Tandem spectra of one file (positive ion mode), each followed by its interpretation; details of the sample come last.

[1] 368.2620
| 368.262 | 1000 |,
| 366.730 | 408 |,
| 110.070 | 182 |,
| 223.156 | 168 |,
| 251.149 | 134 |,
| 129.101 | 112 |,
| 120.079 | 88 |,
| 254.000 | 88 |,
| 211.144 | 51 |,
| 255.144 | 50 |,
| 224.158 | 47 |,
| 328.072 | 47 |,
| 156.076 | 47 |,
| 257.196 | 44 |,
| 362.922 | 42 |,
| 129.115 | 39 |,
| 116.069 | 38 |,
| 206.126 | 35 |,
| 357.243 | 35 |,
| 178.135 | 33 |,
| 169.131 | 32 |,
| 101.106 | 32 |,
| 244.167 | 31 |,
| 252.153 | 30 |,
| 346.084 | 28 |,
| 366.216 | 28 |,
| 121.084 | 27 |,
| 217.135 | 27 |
Small ions: 116.069 C5H10NO2+, 101.106 C5H13N2+. No confident formula. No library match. Retention time: 235 s.

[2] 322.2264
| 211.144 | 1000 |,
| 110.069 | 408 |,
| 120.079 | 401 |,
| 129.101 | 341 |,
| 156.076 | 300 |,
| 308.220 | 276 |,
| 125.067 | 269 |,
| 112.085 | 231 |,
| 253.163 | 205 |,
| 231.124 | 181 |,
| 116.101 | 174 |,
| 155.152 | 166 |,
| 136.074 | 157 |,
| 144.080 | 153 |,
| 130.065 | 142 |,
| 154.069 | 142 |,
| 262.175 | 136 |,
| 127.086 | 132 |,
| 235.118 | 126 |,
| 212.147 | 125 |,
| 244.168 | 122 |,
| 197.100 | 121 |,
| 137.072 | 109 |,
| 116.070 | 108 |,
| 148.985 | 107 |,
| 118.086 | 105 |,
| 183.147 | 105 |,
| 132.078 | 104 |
Small ions: 155.152 C9H19N2+, 118.086 C5H12NO2+, 116.070 C5H10NO2+. No confident formula. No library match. Retention time: 240 s.

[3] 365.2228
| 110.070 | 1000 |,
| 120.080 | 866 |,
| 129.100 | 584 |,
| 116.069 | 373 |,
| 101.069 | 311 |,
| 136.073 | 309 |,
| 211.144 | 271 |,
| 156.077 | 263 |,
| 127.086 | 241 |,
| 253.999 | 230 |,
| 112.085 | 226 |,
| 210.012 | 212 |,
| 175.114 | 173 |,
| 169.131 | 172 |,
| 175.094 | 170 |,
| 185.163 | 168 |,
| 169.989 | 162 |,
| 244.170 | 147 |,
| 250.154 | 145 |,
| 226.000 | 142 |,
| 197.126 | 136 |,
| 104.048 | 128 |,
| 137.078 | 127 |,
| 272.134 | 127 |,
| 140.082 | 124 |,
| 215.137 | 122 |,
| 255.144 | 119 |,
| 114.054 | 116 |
Small ions: 116.069 C5H10NO2+, 101.069 C4H9N2O+. No confident formula. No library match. Retention time: 253 s.

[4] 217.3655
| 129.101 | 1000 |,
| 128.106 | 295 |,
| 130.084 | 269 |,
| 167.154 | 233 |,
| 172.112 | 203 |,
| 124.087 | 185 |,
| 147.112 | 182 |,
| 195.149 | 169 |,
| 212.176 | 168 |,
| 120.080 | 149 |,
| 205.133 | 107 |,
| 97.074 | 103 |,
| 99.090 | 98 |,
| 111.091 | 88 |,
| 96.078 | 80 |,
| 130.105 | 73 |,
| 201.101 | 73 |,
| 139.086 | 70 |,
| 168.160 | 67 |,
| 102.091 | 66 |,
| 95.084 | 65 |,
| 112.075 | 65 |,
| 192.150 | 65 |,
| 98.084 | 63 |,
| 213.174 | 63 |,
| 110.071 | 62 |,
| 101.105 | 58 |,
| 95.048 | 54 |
No confident formula. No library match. Retention time: 273 s.

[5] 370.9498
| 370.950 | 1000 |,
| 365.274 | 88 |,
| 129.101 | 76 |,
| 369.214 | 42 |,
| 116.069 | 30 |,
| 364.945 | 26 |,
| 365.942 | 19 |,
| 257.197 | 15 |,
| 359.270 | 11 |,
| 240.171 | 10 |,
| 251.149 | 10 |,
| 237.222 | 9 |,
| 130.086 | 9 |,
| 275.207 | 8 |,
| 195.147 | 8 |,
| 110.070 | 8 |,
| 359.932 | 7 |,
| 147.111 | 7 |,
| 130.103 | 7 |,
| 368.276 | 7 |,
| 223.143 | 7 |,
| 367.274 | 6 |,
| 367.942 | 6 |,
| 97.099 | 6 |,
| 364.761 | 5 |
Small ions: 116.069 C5H10NO2+, 97.099 C7H13+. No confident formula. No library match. Retention time: 320 s.

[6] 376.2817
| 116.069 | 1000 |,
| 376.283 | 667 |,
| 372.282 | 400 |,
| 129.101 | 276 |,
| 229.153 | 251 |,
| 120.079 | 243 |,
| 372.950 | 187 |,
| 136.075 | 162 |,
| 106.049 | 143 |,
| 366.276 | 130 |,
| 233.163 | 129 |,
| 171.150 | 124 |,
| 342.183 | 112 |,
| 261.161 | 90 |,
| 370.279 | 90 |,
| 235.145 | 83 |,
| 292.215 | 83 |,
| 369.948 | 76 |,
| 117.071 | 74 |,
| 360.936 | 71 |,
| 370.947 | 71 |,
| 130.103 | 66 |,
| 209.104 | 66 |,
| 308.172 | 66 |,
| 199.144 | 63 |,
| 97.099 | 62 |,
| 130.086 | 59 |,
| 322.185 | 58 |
Small ions: 116.069 C5H10NO2+, 106.049 C3H8NO3+, 97.099 C7H13+. No confident formula. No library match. Retention time: 338 s.

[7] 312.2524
| 96.079 | 1000 | C6H10N+,
| 124.075 | 831 | C7H10NO+ (loss of C11H24O2),
| 129.101 | 538 |,
| 95.083 | 317 | C7H11+,
| 122.095 | 309 | C8H12N+ (loss of C10H22O3),
| 167.081 | 209 |,
| 120.079 | 196 | C8H10N+ (loss of C10H24O3),
| 148.075 | 163 | C9H10NO+ (loss of C9H24O2),
| 274.217 | 156 |,
| 146.095 | 155 | C10H12N+ (loss of C8H22O3),
| 256.206 | 139 |,
| 122.059 | 133 | C7H8NO+ (loss of C11H26O2),
| 312.252 | 129 | C18H34NO3+ (precursor),
| 166.073 | 96 |,
| 125.077 | 95 |,
| 105.067 | 86 | C8H9+,
| 294.242 | 83 | C18H32NO2+ (loss of H2O),
| 137.130 | 79 | C10H17+ (loss of C8H17NO3),
| 127.084 | 71 |,
| 97.083 | 64 |,
| 117.056 | 62 |,
| 276.230 | 61 | C18H30NO+ (loss of 2 H2O),
| 163.147 | 57 | C12H19+ (loss of C6H15NO3),
| 121.100 | 55 | C9H13+ (loss of C9H21NO3),
| 112.074 | 55 | C6H10NO+,
| 275.219 | 54 |,
| 109.100 | 49 | C8H13+,
| 107.084 | 49 | C8H11+
Tentative composition C18H34NO3+. Estimated probability 0.80. Retention time: 377 s.

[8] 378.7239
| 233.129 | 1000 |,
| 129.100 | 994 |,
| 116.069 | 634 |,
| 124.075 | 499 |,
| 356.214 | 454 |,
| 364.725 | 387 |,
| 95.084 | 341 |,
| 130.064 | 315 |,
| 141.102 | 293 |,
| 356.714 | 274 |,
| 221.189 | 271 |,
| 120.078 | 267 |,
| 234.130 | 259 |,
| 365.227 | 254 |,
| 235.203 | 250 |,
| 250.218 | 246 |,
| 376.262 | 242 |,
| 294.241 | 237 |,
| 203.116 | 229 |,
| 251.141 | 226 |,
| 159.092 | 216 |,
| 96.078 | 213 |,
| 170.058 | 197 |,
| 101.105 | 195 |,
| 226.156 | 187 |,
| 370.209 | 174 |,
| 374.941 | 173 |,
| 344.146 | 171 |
Small ions: 116.069 C5H10NO2+, 101.105 C5H13N2+. No confident formula. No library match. Retention time: 388 s.

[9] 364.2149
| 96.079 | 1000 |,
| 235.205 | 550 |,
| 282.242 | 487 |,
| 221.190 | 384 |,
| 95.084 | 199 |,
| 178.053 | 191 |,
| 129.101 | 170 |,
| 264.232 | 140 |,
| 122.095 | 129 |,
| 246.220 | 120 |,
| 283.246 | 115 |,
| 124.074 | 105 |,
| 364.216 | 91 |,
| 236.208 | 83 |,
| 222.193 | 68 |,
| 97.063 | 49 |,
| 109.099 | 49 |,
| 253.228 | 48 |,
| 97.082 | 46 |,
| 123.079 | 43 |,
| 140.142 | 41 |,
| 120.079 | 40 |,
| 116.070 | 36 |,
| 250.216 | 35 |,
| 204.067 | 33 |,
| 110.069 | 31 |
Ranked ion formulas (unconfirmed): C17H34NO5S+ (score 0.13, explains 86%). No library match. Retention time: 389 s.

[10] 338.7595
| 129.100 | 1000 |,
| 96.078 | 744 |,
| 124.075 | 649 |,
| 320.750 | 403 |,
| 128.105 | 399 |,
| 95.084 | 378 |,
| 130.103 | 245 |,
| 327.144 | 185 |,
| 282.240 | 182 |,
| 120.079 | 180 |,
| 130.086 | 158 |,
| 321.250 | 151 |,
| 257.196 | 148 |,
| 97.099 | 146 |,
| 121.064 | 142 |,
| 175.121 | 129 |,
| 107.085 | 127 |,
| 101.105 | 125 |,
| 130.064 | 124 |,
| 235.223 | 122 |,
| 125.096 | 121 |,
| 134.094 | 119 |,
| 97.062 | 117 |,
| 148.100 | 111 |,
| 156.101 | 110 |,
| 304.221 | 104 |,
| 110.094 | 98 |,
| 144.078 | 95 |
Small ions: 101.105 C5H13N2+, 97.099 C7H13+. No confident formula. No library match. Retention time: 410 s.

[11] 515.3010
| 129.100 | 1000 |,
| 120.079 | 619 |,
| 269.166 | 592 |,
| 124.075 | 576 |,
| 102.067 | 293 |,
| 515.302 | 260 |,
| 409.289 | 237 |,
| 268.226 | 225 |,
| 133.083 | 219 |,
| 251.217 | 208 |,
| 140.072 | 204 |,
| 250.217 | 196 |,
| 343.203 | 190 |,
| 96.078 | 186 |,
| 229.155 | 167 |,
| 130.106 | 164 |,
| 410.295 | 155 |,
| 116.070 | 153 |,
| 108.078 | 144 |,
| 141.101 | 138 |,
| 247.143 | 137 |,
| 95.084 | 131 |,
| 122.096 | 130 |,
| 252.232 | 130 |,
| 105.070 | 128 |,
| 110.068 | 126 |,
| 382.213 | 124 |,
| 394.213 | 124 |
Small ions: 122.096 C8H12N+, 116.070 C5H10NO2+. No confident formula. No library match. Retention time: 428 s.

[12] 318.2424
| 221.190 | 1000 | C15H25O+ (loss of C5H7NO),
| 96.079 | 497 | C6H10N+,
| 222.193 | 384 |,
| 98.094 | 372 | C6H12N+,
| 300.231 | 357 | C20H30NO+ (loss of H2O),
| 282.241 | 353 |,
| 95.084 | 284 | C7H11+,
| 318.242 | 258 | C20H32NO2+ (precursor),
| 124.111 | 227 | C8H14N+ (loss of C12H18O2),
| 122.095 | 205 | C8H12N+ (loss of C12H20O2),
| 105.068 | 186 | C8H9+,
| 314.269 | 185 |,
| 114.090 | 149 | C6H12NO+,
| 283.205 | 143 | C20H27O+ (loss of H2O + NH3),
| 283.245 | 143 |,
| 117.069 | 139 | C9H9+,
| 232.205 | 136 | C16H26N+ (loss of C4H6O2),
| 250.215 | 123 | C16H28NO+ (loss of C4H4O),
| 137.133 | 115 |,
| 301.236 | 112 |,
| 169.159 | 108 | C11H21O+ (loss of C9H11NO),
| 123.079 | 108 | C8H11O+ (loss of C12H21NO),
| 179.143 | 96 | C12H19O+ (loss of C8H13NO),
| 264.232 | 96 | C17H30NO+ (loss of C3H2O),
| 143.084 | 93 | C11H11+ (loss of C9H21NO2),
| 128.106 | 90 | C7H14NO+ (loss of C13H18O),
| 107.084 | 88 | C8H11+,
| 97.063 | 77 | C6H9O+
Tentative composition C20H32NO2+. This scan alone may not settle the call. Estimated probability 0.71. Retention time: 451 s.

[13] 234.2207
| 234.221 | 1000 | C16H28N+ (precursor),
| 134.094 | 141 | C9H12N+ (loss of C7H16),
| 122.095 | 97 | C8H12N+ (loss of C8H16),
| 135.103 | 91 |,
| 106.063 | 83 | C7H8N+ (loss of C9H20),
| 136.110 | 81 | C9H14N+ (loss of C7H14),
| 120.079 | 70 | C8H10N+ (loss of C8H18),
| 105.068 | 65 | C8H9+ (loss of C8H19N),
| 121.087 | 41 |,
| 108.079 | 41 | C7H10N+ (loss of C9H18),
| 148.110 | 37 | C10H14N+ (loss of C6H14),
| 206.190 | 35 | C14H24N+ (loss of C2H4),
| 149.118 | 28 |,
| 107.072 | 28 |,
| 230.190 | 23 |,
| 232.206 | 19 |,
| 130.064 | 18 |,
| 103.053 | 15 | C8H7+ (loss of C8H21N),
| 95.084 | 15 | C7H11+ (loss of C9H17N),
| 118.065 | 14 |,
| 109.099 | 13 | C8H13+ (loss of C8H15N),
| 119.083 | 13 | C9H11+ (loss of C7H17N),
| 110.095 | 12 | C7H12N+ (loss of C9H16),
| 96.077 | 11 |,
| 132.079 | 10 |,
| 119.070 | 10 |,
| 109.086 | 10 |,
| 137.113 | 10 |
C16H28N+; most likely C16H27N as [M+H]+. No structure assigned. Estimated probability 0.84. Retention time: 479 s.
Chance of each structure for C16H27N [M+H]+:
CCCCCCCC=CC=CC1=NCCCC1 (in silico): 7%
2-octyl-4,5,6,7-tetrahydro-1H-indole, CCCCCCCCc1cc2c([nH]1)CCCC2: 5%
not listed: 88%

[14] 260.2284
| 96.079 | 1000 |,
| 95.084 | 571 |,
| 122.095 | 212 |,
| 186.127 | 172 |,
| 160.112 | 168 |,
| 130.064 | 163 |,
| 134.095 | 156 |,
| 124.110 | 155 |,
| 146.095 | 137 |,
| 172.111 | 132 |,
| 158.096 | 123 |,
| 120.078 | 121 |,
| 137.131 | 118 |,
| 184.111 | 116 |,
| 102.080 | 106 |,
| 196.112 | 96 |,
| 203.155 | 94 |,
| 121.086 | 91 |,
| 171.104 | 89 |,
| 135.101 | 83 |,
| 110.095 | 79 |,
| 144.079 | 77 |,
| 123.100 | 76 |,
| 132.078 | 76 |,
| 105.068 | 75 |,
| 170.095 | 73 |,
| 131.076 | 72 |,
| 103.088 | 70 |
No confident formula. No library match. Retention time: 480 s.

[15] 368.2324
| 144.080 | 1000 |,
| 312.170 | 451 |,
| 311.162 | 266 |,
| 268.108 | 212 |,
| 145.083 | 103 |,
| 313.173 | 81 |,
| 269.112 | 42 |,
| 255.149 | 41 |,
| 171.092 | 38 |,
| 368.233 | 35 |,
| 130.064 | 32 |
Neutral losses: C4H8 to 312.170. Ranked ion formulas (unconfirmed): C22H30N3O2+ (score 0.56, explains 100%). Top candidate: [M+H]+ of C22H29N3O2. Under C22H30N3O2+: peaks explained: 312.170 C18H22N3O2+, 268.108 C15H14N3O2+, 255.149 C16H19N2O+, 144.080 C10H10N+. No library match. Retention time: 487 s.

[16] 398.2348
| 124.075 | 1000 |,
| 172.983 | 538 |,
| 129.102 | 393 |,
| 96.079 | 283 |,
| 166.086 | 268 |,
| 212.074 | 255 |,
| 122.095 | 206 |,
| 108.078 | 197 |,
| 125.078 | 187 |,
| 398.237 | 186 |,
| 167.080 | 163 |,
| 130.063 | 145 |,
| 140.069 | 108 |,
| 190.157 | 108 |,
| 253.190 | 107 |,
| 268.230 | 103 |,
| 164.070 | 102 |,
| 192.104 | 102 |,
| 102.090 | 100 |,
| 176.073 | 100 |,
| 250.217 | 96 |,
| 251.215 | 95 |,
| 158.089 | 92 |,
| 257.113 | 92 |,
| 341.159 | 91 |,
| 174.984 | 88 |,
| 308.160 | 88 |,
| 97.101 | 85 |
Small ions: 97.101 C7H13+. No confident formula. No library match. Retention time: 490 s.

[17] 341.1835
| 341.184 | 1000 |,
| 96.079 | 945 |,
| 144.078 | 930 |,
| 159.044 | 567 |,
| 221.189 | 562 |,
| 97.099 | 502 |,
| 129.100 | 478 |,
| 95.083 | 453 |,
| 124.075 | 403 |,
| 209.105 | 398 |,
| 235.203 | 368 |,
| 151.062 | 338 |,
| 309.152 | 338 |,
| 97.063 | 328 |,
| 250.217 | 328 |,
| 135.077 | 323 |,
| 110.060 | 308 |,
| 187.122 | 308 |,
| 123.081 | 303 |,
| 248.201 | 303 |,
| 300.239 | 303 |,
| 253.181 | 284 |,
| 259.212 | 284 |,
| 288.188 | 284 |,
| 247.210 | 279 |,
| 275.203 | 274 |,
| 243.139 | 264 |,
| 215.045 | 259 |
Small ions: 123.081 C8H11O+, 97.099 C7H13+. Ranked ion formulas (unconfirmed): C20H25N2O3+ (score 0.39, explains 78%). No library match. Retention time: 498 s.

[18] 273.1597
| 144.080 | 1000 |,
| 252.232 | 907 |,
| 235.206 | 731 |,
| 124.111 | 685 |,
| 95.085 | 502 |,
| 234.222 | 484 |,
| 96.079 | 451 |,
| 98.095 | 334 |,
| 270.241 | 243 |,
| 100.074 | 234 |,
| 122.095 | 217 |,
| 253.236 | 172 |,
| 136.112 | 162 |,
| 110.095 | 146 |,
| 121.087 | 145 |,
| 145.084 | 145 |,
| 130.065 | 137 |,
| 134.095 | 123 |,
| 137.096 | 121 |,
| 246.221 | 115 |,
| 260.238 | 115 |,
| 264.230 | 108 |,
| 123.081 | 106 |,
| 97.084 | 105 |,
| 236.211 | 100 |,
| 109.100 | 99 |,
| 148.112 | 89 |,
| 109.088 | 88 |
Small ions: 136.112 C9H14N+, 98.095 C6H12N+. No confident formula. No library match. Retention time: 504 s.

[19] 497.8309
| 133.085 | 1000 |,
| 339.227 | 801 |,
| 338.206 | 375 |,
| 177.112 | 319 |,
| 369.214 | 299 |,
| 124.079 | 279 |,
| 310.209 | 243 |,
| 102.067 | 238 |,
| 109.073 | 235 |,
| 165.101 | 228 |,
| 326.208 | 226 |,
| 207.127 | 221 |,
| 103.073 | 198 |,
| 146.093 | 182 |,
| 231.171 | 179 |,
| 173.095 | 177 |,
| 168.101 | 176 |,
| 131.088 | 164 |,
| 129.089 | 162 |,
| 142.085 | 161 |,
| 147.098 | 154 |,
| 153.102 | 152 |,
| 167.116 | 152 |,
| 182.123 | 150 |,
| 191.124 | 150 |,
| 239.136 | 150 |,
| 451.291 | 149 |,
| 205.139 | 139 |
Small ions: 153.102 C8H13N2O+. No confident formula. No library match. Retention time: 547 s.

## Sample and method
Sample origin: Xenorhabdus
Instrument: impact
Preparation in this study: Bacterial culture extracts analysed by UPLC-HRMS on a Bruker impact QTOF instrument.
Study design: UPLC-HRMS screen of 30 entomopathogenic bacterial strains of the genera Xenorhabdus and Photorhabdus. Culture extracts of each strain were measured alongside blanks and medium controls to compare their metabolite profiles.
Dataset: Xenorhabdus Photorhabdus GoetheUni
Tags: Xenorhabdus, Photorhabus
Repository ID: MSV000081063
